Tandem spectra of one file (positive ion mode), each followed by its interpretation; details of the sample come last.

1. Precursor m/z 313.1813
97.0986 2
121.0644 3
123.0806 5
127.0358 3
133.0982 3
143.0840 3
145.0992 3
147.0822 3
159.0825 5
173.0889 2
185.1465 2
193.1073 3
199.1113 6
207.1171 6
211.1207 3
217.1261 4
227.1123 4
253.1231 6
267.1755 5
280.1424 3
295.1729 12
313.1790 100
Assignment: Best ion formula, uncertain: C20H25O3+. Elutes at 827 s.

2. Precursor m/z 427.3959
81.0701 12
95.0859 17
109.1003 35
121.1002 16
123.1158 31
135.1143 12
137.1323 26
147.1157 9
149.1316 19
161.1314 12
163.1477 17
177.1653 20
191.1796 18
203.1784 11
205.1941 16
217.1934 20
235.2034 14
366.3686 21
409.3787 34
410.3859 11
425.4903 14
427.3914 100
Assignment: The ion is C30H51O+. A better scan would help confirm this. Estimated probability 0.93. Elutes at 869 s.
Fragment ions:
- m/z 427.3914 C30H51O+ precursor
- m/z 409.3787 C30H49+ loss of H2O
- m/z 235.2034 C16H27O+ loss of C14H24
- m/z 217.1934 C16H25+
- m/z 205.1941 C15H25+
- m/z 203.1784 C15H23+
- m/z 191.1796 C14H23+
- m/z 177.1653 C13H21+
- m/z 163.1477 C12H19+
- m/z 161.1314 C12H17+
- m/z 149.1316 C11H17+
- m/z 147.1157 C11H15+
- m/z 137.1323 C10H17+
- m/z 123.1158 C9H15+
- m/z 121.1002 C9H13+
- m/z 109.1003 C8H13+
- m/z 95.0859 C7H11+
- m/z 81.0701 C6H9+

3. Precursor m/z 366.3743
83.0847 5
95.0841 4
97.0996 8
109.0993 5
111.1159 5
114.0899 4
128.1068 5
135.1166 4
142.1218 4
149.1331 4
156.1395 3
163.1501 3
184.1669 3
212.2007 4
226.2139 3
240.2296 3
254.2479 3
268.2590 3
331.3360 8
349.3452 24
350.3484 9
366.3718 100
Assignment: A weak lead: FA 24:1 amide, C24H47NO, [M+H]+. Estimated probability 0.61. Elutes at 873 s.
Fragment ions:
- m/z 366.3718 C24H48NO+ precursor
- m/z 349.3452 C24H45O+ loss of NH3
- m/z 331.3360 C24H43+ loss of H2O + NH3
- m/z 254.2479 C16H32NO+ loss of C8H16
- m/z 240.2296 C15H30NO+ loss of C9H18
- m/z 226.2139 C14H28NO+ loss of C10H20
- m/z 212.2007 C13H26NO+ loss of C11H22
- m/z 156.1395 C9H18NO+
- m/z 149.1331 C11H17+
- m/z 142.1218 C8H16NO+
- m/z 135.1166 C10H15+
- m/z 128.1068 C7H14NO+
- m/z 114.0899 C6H12NO+
- m/z 111.1159 C8H15+
- m/z 109.0993 C8H13+
- m/z 97.0996 C7H13+
- m/z 95.0841 C7H11+
- m/z 83.0847 C6H11+

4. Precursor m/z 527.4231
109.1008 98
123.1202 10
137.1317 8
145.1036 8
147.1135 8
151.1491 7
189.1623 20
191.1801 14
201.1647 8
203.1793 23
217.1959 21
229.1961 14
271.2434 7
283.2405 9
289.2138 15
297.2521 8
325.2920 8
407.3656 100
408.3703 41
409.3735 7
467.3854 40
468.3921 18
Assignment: By mass alone: 151.1491 C11H19+. Candidate ion formulas, none certain: C30H59N2O3S+ 0.12. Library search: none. Elutes at 836 s.

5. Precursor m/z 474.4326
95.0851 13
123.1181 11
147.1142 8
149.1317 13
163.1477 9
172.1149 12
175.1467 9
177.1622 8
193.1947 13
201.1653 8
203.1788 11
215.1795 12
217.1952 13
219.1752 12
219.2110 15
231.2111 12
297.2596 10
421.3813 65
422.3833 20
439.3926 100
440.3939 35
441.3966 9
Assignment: Ion C31H56NO2+, likely [M+NH4]+ of C31H52O2; structure open. A better scan would help confirm this. Estimated probability 0.92. Elutes at 852 s.
Fragment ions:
- m/z 439.3926 C31H51O+ loss of H2O + NH3
- m/z 421.3813 C31H49+ loss of 2 H2O + NH3
- m/z 231.2111 C17H27+
- m/z 219.2110 C16H27+
- m/z 219.1752 C15H23O+
- m/z 217.1952 C16H25+
- m/z 215.1795 C16H23+
- m/z 203.1788 C15H23+
- m/z 201.1653 C15H21+
- m/z 193.1947 C14H25+
- m/z 177.1622 C13H21+
- m/z 175.1467 C13H19+
- m/z 163.1477 C12H19+
- m/z 149.1317 C11H17+
- m/z 123.1181 C9H15+
- m/z 95.0851 C7H11+

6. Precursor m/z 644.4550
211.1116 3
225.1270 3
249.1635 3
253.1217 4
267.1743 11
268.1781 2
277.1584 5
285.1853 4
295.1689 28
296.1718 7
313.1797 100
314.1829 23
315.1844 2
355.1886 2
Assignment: Ion C38H62NO7+, likely [M+NH4]+ of C38H58O7; structure open. A better scan would help confirm this. Estimated probability 0.86. Elutes at 883 s.
Fragment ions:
- m/z 313.1797 C20H25O3+
- m/z 295.1689 C20H23O2+
- m/z 285.1853 C19H25O2+
- m/z 277.1584 C20H21O+
- m/z 267.1743 C19H23O+

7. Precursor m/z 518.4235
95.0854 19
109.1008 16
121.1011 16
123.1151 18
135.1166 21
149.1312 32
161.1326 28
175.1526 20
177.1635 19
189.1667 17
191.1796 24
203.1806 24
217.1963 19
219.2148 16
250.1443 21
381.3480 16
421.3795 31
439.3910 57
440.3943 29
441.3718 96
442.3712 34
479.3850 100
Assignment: Best ion formula, uncertain: C32H56NO4+. A better scan would help confirm this. Estimated probability 0.80. Elutes at 850 s.
Fragment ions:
- m/z 442.3712 C29H48NO2+ loss of C3H8O2
- m/z 441.3718 C30H49O2+ loss of C2H7NO2
- m/z 439.3910 C31H51O+ loss of CH5NO3
- m/z 421.3795 C31H49+ loss of CH7NO4
- m/z 381.3480 C28H45+ loss of C4H11NO4
- m/z 250.1443 C14H20NO3+
- m/z 217.1963 C16H25+
- m/z 203.1806 C15H23+
- m/z 191.1796 C14H23+
- m/z 177.1635 C13H21+
- m/z 161.1326 C12H17+
- m/z 149.1312 C11H17+
- m/z 135.1166 C10H15+
- m/z 123.1151 C9H15+
- m/z 121.1011 C9H13+
- m/z 109.1008 C8H13+
- m/z 95.0854 C7H11+

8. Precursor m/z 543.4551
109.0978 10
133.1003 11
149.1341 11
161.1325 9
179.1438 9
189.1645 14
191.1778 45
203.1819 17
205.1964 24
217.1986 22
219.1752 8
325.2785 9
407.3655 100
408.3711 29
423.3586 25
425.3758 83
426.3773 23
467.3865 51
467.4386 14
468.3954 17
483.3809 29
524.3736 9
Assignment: By mass alone: 149.1341 C11H17+. Candidate ion formulas, none certain: C31H63N2O3S+ 0.10. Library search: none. Elutes at 861 s.

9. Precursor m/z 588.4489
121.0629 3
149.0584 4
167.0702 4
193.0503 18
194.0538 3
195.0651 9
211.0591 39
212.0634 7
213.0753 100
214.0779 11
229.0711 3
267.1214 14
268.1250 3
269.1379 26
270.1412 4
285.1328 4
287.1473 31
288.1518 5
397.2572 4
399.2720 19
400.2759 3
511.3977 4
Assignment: Ion C32H62NO8+, likely [M+NH4]+ of C32H58O8; structure open. Estimated probability 0.77. Elutes at 867 s.
Fragment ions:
- m/z 511.3977 C30H55O6+ loss of C2H7NO2
- m/z 399.2720 C22H39O6+ loss of C10H23NO2
- m/z 287.1473 C14H23O6+
- m/z 285.1328 C14H21O6+
- m/z 269.1379 C14H21O5+
- m/z 267.1214 C14H19O5+
- m/z 213.0753 C10H13O5+
- m/z 211.0591 C10H11O5+
- m/z 195.0651 C10H11O4+
- m/z 193.0503 C10H9O4+
- m/z 149.0584 C9H9O2+
Possible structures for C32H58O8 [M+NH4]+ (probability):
- tris(2-ethylhexyl) 2-acetyloxypropane-1,2,3-tricarboxylate, CCCCC(CC)COC(=O)CC(CC(=O)OCC(CC)CCCC)(OC(C)=O)C(=O)OCC(CC)CCCC: 29%
- other: 71%

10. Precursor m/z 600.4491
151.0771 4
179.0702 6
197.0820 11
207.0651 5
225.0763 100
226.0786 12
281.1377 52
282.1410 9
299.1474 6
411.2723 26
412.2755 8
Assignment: Best ion formula, uncertain: C33H62NO8+. Estimated probability 0.66. Elutes at 882 s.
Fragment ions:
- m/z 411.2723 C23H39O6+ loss of C10H23NO2
- m/z 299.1474 C15H23O6+
- m/z 281.1377 C15H21O5+
- m/z 225.0763 C11H13O5+
- m/z 207.0651 C11H11O4+
- m/z 197.0820 C10H13O4+
- m/z 179.0702 C10H11O3+

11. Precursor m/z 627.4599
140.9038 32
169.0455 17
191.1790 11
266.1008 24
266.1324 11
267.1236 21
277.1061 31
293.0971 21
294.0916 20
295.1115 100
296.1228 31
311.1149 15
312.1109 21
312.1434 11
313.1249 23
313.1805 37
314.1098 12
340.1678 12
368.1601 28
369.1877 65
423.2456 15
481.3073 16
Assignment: Best ion formula, uncertain: C39H63O6+. A better scan would help confirm this. Elutes at 856 s.

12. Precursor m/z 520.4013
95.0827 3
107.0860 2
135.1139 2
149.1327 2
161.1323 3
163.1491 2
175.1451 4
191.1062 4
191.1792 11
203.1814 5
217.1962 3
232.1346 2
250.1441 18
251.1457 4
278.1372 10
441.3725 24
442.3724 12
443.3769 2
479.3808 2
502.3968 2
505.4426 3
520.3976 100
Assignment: Best ion formula, uncertain: C31H54NO5+. A better scan would help confirm this. Estimated probability 0.88. Elutes at 857 s.
Fragment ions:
- m/z 520.3976 C31H54NO5+ precursor
- m/z 441.3725 C30H49O2+ loss of CH5NO3
- m/z 278.1372 C15H20NO4+
- m/z 250.1441 C14H20NO3+
- m/z 232.1346 C14H18NO2+
- m/z 217.1962 C16H25+
- m/z 203.1814 C15H23+
- m/z 191.1792 C14H23+
- m/z 191.1062 C12H15O2+
- m/z 163.1491 C12H19+
- m/z 161.1323 C12H17+
- m/z 149.1327 C11H17+
- m/z 107.0860 C8H11+

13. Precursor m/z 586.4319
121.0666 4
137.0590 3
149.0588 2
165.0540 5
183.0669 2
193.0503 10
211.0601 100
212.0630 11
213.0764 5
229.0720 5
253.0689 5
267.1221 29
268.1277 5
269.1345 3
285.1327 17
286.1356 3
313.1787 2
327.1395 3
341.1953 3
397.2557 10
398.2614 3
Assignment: Best ion formula, uncertain: C32H60NO8+. Estimated probability 0.62. Elutes at 876 s.
Fragment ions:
- m/z 397.2557 C22H37O6+ loss of C10H23NO2
- m/z 285.1327 C14H21O6+
- m/z 267.1221 C14H19O5+
- m/z 253.0689 C12H13O6+
- m/z 229.0720 C10H13O6+
- m/z 213.0764 C10H13O5+
- m/z 211.0601 C10H11O5+
- m/z 193.0503 C10H9O4+
- m/z 165.0540 C9H9O3+

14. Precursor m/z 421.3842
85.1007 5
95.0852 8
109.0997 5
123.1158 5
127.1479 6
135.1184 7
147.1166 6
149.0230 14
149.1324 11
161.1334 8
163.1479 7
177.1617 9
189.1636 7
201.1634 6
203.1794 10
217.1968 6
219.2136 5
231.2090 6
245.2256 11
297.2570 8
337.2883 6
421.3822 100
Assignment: The ion is C31H49+. Estimated probability 0.93. Elutes at 850 s.
Fragment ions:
- m/z 421.3822 C31H49+ precursor
- m/z 337.2883 C25H37+ loss of C6H12
- m/z 297.2570 C22H33+ loss of C9H16
- m/z 245.2256 C18H29+ loss of C13H20
- m/z 231.2090 C17H27+ loss of C14H22
- m/z 217.1968 C16H25+
- m/z 203.1794 C15H23+
- m/z 201.1634 C15H21+
- m/z 189.1636 C14H21+
- m/z 177.1617 C13H21+
- m/z 163.1479 C12H19+
- m/z 161.1334 C12H17+
- m/z 149.1324 C11H17+
- m/z 147.1166 C11H15+
- m/z 135.1184 C10H15+
- m/z 127.1479 C9H19+
- m/z 123.1158 C9H15+
- m/z 109.0997 C8H13+
- m/z 95.0852 C7H11+
- m/z 85.1007 C6H13+

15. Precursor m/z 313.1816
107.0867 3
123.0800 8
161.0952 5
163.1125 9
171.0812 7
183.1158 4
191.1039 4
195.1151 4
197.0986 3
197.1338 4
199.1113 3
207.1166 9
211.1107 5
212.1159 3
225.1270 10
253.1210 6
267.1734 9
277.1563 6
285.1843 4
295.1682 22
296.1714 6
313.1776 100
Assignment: Best ion formula, uncertain: C20H25O3+. A better scan would help confirm this. Estimated probability 0.72. Elutes at 867 s.
Fragment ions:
- m/z 313.1776 C20H25O3+ precursor
- m/z 295.1682 C20H23O2+ loss of H2O
- m/z 285.1843 C19H25O2+ loss of CO
- m/z 277.1563 C20H21O+ loss of 2 H2O
- m/z 267.1734 C19H23O+ loss of CH2O2
- m/z 253.1210 C17H17O2+ loss of C3H8O
- m/z 225.1270 C16H17O+ loss of C4H8O2
- m/z 211.1107 C15H15O+ loss of C5H10O2
- m/z 207.1166 C16H15+ loss of C4H10O3
- m/z 199.1113 C14H15O+ loss of C6H10O2
- m/z 197.1338 C15H17+ loss of C5H8O3
- m/z 195.1151 C15H15+ loss of C5H10O3
- m/z 183.1158 C14H15+ loss of C6H10O3
- m/z 171.0812 C12H11O+ loss of C8H14O2
- m/z 163.1125 C11H15O+ loss of C9H10O2
- m/z 161.0952 C11H13O+ loss of C9H12O2
- m/z 123.0800 C8H11O+ loss of C12H14O2
- m/z 107.0867 C8H11+

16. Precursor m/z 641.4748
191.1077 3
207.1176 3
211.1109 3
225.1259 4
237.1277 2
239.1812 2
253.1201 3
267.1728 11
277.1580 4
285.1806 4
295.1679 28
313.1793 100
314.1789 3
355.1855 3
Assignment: Best ion formula, uncertain: C40H65O6+. Estimated probability 0.58. Elutes at 882 s.
Fragment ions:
- m/z 313.1793 C20H25O3+
- m/z 295.1679 C20H23O2+
- m/z 277.1580 C20H21O+
- m/z 267.1728 C19H23O+

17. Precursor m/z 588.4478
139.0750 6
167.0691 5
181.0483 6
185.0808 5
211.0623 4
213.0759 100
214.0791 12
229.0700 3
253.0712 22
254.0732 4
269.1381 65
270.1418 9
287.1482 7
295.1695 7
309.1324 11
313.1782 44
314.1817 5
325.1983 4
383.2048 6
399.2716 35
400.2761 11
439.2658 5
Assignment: Best ion formula, uncertain: C32H62NO8+. A better scan would help confirm this. Estimated probability 0.66. Elutes at 852 s.
Fragment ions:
- m/z 399.2716 C22H39O6+ loss of C10H23NO2
- m/z 313.1782 C20H25O3+
- m/z 309.1324 C16H21O6+
- m/z 295.1695 C20H23O2+
- m/z 287.1482 C14H23O6+
- m/z 269.1381 C14H21O5+
- m/z 253.0712 C12H13O6+
- m/z 213.0759 C10H13O5+
- m/z 185.0808 C9H13O4+
- m/z 181.0483 C9H9O4+
- m/z 167.0691 C9H11O3+
- m/z 139.0750 C8H11O2+
Possible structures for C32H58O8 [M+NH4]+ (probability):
- tris(2-ethylhexyl) 2-acetyloxypropane-1,2,3-tricarboxylate, CCCCC(CC)COC(=O)CC(CC(=O)OCC(CC)CCCC)(OC(C)=O)C(=O)OCC(CC)CCCC: 18%
- other: 82%

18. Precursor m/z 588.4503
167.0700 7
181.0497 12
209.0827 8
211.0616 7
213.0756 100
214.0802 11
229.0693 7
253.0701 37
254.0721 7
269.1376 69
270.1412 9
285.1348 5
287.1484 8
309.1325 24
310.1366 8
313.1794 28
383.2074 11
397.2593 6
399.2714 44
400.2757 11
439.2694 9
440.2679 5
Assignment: Best ion formula, uncertain: C32H62NO8+. A better scan would help confirm this. Estimated probability 0.62. Elutes at 853 s.
Fragment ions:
- m/z 399.2714 C22H39O6+ loss of C10H23NO2
- m/z 313.1794 C20H25O3+
- m/z 309.1325 C16H21O6+
- m/z 287.1484 C14H23O6+
- m/z 285.1348 C14H21O6+
- m/z 269.1376 C14H21O5+
- m/z 253.0701 C12H13O6+
- m/z 229.0693 C10H13O6+
- m/z 213.0756 C10H13O5+
- m/z 211.0616 C10H11O5+
- m/z 181.0497 C9H9O4+
- m/z 167.0700 C9H11O3+
Possible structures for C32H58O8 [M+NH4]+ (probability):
- tris(2-ethylhexyl) 2-acetyloxypropane-1,2,3-tricarboxylate, CCCCC(CC)COC(=O)CC(CC(=O)OCC(CC)CCCC)(OC(C)=O)C(=O)OCC(CC)CCCC: 16%
- other: 84%

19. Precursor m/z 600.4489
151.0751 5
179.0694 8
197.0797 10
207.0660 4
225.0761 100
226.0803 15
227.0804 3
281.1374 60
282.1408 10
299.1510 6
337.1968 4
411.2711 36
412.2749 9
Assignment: Best ion formula, uncertain: C33H62NO8+. Estimated probability 0.66. Elutes at 881 s.
Fragment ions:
- m/z 411.2711 C23H39O6+ loss of C10H23NO2
- m/z 281.1374 C15H21O5+
- m/z 225.0761 C11H13O5+
- m/z 207.0660 C11H11O4+
- m/z 197.0797 C10H13O4+
- m/z 179.0694 C10H11O3+
- m/z 151.0751 C9H11O2+

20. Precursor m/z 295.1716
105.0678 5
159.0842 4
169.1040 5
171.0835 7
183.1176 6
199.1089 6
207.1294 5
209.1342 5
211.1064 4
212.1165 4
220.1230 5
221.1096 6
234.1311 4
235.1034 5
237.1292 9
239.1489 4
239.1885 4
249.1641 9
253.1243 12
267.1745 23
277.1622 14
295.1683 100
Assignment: The ion is C20H23O2+. A better scan would help confirm this. Elutes at 846 s.

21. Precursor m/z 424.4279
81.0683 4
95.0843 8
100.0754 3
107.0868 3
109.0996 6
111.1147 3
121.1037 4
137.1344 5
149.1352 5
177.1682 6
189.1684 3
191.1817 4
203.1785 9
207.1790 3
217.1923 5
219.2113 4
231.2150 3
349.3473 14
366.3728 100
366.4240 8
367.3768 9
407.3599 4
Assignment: Candidate ion formulas, none certain: C26H54N3O+ 0.18. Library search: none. Elutes at 871 s.

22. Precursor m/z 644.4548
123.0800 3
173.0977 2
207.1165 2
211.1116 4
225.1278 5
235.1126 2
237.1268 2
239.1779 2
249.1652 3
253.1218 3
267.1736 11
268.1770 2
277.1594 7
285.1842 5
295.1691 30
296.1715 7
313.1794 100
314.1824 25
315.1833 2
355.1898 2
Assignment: Candidate ion formulas, none certain: C31H66NO12+ 0.15. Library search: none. Elutes at 882 s.

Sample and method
Organism: Euphorbia weberbaueri
Acquired on: Maxis II q-TOF
Preparation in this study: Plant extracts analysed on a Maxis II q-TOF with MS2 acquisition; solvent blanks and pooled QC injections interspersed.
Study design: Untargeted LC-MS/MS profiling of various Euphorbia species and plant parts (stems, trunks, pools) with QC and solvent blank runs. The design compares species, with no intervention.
Data set: Various plant parts
MassIVE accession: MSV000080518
